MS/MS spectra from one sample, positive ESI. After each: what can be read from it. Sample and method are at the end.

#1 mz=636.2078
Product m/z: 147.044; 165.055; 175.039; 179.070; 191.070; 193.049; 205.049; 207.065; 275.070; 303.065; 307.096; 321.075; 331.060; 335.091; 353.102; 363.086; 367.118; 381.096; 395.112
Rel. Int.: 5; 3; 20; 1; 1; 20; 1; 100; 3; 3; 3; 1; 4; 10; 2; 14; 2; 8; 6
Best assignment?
Ion C33H34NO12+, likely [M+NH4]+ of C33H30O12; structure open. Estimated probability 0.87. tR 5.4 min.

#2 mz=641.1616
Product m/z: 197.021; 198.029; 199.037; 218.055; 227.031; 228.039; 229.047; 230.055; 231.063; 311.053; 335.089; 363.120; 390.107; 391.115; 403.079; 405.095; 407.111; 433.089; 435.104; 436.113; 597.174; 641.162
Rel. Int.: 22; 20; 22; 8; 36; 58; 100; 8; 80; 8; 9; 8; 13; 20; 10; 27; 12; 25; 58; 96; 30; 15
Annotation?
Precursor loses CO2 to 597.174. Ion formula probably C33H30NaO12+. Another ion of the same compound would help confirm this. Estimated probability 0.73. tR 5.3 min.

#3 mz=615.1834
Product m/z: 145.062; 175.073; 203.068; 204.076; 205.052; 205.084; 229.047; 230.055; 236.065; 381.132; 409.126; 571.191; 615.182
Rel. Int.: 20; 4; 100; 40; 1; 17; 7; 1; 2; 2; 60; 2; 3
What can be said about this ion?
Ion formula probably C32H32NaO11+. This scan alone may not settle the call. Estimated probability 0.69. tR 5.5 min.

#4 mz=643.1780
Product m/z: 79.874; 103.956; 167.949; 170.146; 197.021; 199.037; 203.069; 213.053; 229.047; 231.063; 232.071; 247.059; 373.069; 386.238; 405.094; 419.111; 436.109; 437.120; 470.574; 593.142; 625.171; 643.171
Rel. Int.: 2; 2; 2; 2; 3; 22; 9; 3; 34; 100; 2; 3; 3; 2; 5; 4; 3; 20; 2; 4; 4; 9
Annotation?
Ion C33H32NaO12+, likely [M+Na]+ of C33H32O12; structure open. Estimated probability 0.79. tR 5.5 min.

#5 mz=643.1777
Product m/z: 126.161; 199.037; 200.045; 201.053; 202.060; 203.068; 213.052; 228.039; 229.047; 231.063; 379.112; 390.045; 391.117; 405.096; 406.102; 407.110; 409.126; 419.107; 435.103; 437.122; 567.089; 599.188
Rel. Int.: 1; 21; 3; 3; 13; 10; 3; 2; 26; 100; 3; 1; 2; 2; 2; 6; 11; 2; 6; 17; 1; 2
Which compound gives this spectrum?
Ion C33H32NaO12+, likely [M+Na]+ of C33H32O12; structure open. Estimated probability 0.78. tR 5.4 min.

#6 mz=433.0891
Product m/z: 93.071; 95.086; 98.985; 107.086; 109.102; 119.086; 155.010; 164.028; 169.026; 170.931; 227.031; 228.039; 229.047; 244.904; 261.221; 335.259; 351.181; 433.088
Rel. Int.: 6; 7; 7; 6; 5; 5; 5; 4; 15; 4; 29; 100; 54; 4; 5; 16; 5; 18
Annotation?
Ion formula probably C22H18NaO8+. Estimated probability 0.89. tR 5.3 min.

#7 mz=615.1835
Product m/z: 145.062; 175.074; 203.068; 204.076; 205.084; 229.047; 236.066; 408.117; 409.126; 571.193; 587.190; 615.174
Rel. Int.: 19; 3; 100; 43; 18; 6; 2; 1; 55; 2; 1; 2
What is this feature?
Ion formula probably C32H32NaO11+. This scan alone may not settle the call. Estimated probability 0.70. tR 5.3 min.

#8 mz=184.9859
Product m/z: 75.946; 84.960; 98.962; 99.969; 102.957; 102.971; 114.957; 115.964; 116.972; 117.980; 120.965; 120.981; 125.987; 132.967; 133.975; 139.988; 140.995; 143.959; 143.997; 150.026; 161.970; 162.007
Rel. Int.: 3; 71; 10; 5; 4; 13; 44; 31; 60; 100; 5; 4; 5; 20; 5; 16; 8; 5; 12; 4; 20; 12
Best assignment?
Likely inorganic or metal-containing ion. Estimated probability 0.80. tR 5.3 min.

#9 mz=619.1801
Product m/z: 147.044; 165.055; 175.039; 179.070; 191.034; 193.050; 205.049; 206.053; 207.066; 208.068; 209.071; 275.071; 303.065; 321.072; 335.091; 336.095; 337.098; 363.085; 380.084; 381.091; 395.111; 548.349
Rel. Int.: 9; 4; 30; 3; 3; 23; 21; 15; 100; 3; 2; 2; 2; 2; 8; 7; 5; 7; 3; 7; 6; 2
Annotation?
Ion formula probably C33H31O12+. Estimated probability 0.75. tR 5.4 min.

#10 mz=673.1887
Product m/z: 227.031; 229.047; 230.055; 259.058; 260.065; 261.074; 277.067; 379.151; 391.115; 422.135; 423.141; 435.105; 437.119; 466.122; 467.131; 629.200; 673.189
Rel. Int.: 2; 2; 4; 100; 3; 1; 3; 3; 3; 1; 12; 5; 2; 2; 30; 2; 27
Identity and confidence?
Ion formula probably C34H34NaO13+. Estimated probability 0.68. tR 5.4 min.

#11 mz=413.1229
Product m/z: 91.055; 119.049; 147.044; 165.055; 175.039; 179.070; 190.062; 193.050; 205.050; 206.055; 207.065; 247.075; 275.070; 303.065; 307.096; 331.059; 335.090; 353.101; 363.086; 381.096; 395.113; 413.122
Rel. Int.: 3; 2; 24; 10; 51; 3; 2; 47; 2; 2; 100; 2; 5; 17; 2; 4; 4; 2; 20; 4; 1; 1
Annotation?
Ion formula probably C22H21O8+. Estimated probability 0.59. tR 5.3 min.

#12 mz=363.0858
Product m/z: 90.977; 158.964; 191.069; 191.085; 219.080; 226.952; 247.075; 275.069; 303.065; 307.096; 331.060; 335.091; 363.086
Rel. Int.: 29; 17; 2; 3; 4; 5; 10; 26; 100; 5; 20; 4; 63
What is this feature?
Precursor loses CH4O to 331.060, C2H4O2 to 303.065. Ion formula probably C21H15O6+. Estimated probability 0.81. tR 5.3 min.

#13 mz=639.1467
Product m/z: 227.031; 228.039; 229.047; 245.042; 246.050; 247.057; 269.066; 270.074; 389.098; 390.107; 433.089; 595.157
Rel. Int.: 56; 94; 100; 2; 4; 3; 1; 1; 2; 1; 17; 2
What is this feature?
Candidate ion formulas, none certain: C28H32O15P+, score 0.45; C33H28NaO12+, score 0.39; C30H32KO13+, score 0.12. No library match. tR 5.3 min.

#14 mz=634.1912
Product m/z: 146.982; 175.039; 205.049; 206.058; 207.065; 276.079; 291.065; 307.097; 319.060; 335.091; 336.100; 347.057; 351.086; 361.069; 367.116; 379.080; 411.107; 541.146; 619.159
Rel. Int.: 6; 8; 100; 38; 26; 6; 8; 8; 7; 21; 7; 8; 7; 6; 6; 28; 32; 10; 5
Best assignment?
Ion formula probably C33H32NO12+. Estimated probability 0.61. tR 5.5 min.

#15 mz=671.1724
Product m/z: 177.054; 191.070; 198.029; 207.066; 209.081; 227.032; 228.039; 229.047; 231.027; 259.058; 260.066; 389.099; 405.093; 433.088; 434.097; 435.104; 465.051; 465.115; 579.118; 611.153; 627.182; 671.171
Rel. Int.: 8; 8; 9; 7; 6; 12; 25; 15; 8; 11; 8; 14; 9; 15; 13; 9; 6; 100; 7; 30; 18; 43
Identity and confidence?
Precursor loses C2H4O2 to 611.153. Ion formula probably C34H32NaO13+. This scan alone may not settle the call. Estimated probability 0.70. tR 5.3 min.

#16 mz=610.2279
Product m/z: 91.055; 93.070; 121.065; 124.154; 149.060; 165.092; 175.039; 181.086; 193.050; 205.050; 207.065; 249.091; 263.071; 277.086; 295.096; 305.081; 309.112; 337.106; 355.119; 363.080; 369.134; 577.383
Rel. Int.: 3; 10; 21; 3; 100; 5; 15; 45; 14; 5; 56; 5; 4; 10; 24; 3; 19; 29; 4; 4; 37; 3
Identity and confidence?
Ion C32H36NO11+, likely [M+NH4]+ of C32H32O11; structure open. Estimated probability 0.78. tR 5.3 min.

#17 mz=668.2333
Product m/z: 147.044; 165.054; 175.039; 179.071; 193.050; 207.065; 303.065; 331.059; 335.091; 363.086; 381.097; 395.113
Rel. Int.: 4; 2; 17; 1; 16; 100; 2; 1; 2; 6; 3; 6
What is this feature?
Ion formula probably C34H38NO13+. Estimated probability 0.70. tR 5.4 min.

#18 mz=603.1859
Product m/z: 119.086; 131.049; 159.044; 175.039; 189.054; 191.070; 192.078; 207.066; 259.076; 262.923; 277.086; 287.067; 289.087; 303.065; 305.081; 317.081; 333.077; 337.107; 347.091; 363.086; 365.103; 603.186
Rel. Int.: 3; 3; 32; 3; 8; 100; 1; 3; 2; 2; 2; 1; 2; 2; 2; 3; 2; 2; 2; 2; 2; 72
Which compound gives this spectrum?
Candidate ion formulas, none certain: C33H31O11+, score 0.84. If right, neutral C33H30O11, [M+H]+. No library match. tR 5.4 min.

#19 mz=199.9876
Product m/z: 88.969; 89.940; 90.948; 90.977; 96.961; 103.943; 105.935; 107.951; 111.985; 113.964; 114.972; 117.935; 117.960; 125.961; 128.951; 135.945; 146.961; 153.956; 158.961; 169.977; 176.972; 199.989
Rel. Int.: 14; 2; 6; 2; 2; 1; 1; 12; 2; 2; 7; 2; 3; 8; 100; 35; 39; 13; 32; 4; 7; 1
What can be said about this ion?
Likely inorganic or metal-containing ion. Estimated probability 0.80. tR 5.3 min.

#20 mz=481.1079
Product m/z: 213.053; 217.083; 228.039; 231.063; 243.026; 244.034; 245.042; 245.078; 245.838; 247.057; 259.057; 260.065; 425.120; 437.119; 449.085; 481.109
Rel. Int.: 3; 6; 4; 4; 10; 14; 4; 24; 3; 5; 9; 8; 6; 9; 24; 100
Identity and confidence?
Precursor loses CO2 to 437.119. Ion formula probably C23H22NaO10+. This scan alone may not settle the call. Estimated probability 0.54. tR 5.3 min.

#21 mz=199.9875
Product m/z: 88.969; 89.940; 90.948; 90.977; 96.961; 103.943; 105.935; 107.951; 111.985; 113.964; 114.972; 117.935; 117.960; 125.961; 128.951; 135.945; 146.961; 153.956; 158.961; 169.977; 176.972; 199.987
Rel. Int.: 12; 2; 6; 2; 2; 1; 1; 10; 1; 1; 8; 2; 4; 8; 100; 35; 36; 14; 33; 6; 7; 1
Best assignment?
Likely inorganic or metal-containing ion. Estimated probability 0.80. tR 5.4 min.

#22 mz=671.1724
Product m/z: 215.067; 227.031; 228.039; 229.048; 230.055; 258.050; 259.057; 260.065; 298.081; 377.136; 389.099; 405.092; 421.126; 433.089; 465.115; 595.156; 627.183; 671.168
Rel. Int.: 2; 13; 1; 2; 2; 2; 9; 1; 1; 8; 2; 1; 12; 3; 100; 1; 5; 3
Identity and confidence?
Ion C34H32NaO13+, likely [M+Na]+ of C34H32O13; structure open. Estimated probability 0.73. tR 5.5 min.

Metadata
Species: Stachytarpheta cayennensis
Acquired on: Q Exactive
Preparation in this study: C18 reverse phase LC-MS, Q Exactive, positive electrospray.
This injection: method: C18 reverse phase, positive mode, Q Exactive; latitude and longitude as deposited: 21.63 N, 158.04 W; material: plant; extract: methanol-water (4:1)
Study: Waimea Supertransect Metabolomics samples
